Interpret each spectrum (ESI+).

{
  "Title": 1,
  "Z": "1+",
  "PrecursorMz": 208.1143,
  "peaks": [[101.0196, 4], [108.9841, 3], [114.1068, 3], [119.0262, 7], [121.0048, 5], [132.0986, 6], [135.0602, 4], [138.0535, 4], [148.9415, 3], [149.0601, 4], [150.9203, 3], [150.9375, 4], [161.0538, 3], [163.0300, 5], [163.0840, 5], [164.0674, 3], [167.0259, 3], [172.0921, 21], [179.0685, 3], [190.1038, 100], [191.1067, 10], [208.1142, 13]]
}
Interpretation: Precursor loses H2O to 190.1038, 2 H2O to 172.0921. Eluted at 1.3 min. CE 14.

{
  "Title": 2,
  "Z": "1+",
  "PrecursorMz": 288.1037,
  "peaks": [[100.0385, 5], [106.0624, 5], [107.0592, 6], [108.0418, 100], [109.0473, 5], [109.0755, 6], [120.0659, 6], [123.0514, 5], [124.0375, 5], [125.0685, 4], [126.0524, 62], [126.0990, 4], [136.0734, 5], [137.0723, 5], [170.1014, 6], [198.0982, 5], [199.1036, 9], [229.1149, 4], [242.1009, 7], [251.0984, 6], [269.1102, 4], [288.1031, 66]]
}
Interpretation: Ranked ion formulas (unconfirmed): C10H19NNaO7+ (49% of fragment height). Precursor loses C6H10O5 to 126.0524, C6H12O6 to 108.0418. By mass alone: 170.1014 C6H12N5O+, 107.0592 C6H7N2+. Eluted at 1.2 min. CE 21.

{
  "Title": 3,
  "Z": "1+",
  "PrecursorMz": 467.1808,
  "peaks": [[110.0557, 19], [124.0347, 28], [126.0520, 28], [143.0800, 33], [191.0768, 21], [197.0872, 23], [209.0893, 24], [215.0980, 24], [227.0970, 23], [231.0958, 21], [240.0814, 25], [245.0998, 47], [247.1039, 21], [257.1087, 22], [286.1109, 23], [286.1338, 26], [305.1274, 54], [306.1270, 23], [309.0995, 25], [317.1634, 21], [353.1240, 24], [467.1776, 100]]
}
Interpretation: Precursor loses C6H10O5 to 305.1274. By mass alone: 143.0800 C6H11N2O2+. Eluted at 1.2 min. CE 35.

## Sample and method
Source: Homo sapiens
Instrument: Agilent 6550 QTOF
Sample: material: follicular fluid; clinical group: unexplained infertility; method: RPLC positive mode; sample source: Follicular fluid; fertility status: UI
Dataset: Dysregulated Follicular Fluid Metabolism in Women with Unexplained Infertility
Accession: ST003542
